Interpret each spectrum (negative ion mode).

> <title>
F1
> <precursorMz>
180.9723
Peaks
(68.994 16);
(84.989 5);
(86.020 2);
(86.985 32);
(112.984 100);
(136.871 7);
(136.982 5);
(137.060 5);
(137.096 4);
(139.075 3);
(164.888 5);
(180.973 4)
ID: Likely inorganic or metal-containing ion. RT 27.6 min. CE 21.5.

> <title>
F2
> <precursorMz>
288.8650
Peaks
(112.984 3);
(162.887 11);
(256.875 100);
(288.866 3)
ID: Likely inorganic or metal-containing ion. A better scan would help confirm this. RT 27.6 min. CE 21.5.

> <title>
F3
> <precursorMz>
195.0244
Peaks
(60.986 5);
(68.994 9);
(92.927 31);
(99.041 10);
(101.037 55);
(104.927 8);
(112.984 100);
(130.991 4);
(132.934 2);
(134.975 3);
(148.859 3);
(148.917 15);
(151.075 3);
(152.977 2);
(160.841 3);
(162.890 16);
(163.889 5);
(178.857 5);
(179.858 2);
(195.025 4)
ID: Likely inorganic or metal-containing ion. The spectrum may be mixed. RT 27.6 min. CE 21.5.

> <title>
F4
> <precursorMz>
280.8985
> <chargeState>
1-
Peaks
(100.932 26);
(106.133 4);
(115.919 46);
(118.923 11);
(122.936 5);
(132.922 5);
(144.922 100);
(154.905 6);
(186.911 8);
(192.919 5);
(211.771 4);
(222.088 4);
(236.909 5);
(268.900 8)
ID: Likely inorganic or metal-containing ion. RT 27.6 min. CE 21.5.

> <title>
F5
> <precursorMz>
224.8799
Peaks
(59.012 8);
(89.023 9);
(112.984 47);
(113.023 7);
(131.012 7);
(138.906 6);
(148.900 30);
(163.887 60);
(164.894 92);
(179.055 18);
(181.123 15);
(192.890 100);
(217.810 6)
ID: Likely inorganic or metal-containing ion. The spectrum may be mixed. RT 27.6 min. CE 21.5.

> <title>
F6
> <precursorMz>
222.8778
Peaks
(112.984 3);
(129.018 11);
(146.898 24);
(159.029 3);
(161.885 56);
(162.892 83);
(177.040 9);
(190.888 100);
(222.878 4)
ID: Likely inorganic or metal-containing ion. RT 27.7 min. CE 21.5.

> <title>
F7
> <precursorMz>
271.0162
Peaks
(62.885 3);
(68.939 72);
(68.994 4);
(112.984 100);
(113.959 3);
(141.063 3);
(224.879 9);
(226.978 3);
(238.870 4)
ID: Likely inorganic or metal-containing ion. RT 27.7 min. CE 21.5.

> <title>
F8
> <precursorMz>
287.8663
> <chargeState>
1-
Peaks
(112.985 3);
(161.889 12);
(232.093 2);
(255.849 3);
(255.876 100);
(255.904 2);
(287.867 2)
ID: Likely inorganic or metal-containing ion. A better scan would help confirm this. RT 27.7 min. CE 21.5.

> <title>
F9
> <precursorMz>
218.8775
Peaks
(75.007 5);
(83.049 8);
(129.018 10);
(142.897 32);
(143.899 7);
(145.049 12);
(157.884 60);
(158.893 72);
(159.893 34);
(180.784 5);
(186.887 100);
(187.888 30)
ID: Likely inorganic or metal-containing ion. RT 27.7 min. CE 21.5.

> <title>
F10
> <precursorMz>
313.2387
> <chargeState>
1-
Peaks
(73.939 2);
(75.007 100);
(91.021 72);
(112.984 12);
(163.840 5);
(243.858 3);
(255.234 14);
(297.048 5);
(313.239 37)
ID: Likely formula C18H34O4 ([M-H]-, ion C18H33O4-). Much of the strong signal is not assigned to this ion. RT 27.7 min. CE 21.5.

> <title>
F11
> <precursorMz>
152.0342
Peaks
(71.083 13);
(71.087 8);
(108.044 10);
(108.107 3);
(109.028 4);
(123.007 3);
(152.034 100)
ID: Losses from the precursor: HNCO to 109.028, CO2 to 108.044. No confident formula. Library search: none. RT 27.7 min. CE 21.5.

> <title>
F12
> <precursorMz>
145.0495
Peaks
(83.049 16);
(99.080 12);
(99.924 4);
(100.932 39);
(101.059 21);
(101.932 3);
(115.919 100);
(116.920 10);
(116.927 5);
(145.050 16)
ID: Likely inorganic or metal-containing ion. The spectrum may be mixed. RT 27.7 min. CE 21.5.

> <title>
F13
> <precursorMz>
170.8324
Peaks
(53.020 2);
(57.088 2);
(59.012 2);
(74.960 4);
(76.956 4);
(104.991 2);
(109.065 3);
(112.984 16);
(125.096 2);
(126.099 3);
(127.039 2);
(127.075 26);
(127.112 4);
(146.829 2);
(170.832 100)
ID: Likely inorganic or metal-containing ion. The spectrum may be mixed. RT 27.7 min. CE 21.5.

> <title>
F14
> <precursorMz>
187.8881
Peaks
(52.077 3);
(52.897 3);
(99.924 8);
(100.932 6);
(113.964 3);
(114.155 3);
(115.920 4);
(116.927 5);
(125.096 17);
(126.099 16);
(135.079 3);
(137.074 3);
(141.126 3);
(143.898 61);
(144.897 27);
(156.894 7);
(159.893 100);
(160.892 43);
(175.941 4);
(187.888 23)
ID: Likely inorganic or metal-containing ion. RT 27.7 min. CE 21.5.

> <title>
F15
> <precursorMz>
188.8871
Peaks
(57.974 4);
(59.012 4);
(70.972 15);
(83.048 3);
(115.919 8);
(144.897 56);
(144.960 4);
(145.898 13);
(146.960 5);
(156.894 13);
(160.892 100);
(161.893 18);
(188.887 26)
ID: Likely inorganic or metal-containing ion. RT 27.7 min. CE 21.5.

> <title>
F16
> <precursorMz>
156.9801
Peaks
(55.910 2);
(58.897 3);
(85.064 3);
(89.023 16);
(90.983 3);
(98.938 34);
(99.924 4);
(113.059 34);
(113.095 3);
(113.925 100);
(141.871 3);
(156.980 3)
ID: Likely inorganic or metal-containing ion. The spectrum may be mixed. RT 27.7 min. CE 21.5.

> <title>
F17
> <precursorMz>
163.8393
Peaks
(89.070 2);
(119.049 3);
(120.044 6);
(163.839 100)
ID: Likely inorganic or metal-containing ion. A better scan would help confirm this. RT 27.7 min. CE 21.5.

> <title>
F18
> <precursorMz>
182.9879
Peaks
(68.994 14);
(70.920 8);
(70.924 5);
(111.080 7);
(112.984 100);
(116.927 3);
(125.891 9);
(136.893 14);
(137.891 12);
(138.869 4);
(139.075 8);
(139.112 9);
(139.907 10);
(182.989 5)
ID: Likely inorganic or metal-containing ion. The spectrum may be mixed. RT 27.7 min. CE 21.5.

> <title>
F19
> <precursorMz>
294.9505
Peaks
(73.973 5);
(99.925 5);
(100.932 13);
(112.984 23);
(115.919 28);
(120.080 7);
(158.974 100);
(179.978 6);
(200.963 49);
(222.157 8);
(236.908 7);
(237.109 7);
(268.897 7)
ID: Likely inorganic or metal-containing ion. RT 27.7 min. CE 21.5.

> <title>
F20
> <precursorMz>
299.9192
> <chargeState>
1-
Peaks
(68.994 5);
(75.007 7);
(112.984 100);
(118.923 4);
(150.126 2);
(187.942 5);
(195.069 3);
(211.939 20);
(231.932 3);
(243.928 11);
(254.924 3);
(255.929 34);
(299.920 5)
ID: Likely inorganic or metal-containing ion. RT 27.7 min. CE 21.5.

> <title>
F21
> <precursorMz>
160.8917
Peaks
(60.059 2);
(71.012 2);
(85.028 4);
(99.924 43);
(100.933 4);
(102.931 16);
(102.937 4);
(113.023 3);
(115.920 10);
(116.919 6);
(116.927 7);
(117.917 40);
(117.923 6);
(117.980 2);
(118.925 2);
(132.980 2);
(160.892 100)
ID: Likely inorganic or metal-containing ion. The spectrum may be mixed. RT 27.7 min. CE 21.5.

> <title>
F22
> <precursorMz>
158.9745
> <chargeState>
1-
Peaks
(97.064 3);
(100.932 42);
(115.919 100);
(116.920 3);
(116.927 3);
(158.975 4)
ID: Likely inorganic or metal-containing ion. RT 27.8 min. CE 21.5.

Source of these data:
Sample origin: Solanum lycopersicum
MS platform: Thermo Q Exactive Plus Orbitrap
Study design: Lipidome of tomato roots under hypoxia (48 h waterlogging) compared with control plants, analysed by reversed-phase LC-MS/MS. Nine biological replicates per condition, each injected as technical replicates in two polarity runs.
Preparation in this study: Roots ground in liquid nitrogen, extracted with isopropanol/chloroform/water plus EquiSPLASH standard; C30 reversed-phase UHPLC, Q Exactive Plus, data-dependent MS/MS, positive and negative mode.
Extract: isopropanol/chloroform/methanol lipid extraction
Strain: Moneymaker
Material: roots
Method: C30 reversed phase, negative mode
Treatment: control (no waterlogging)
Dataset: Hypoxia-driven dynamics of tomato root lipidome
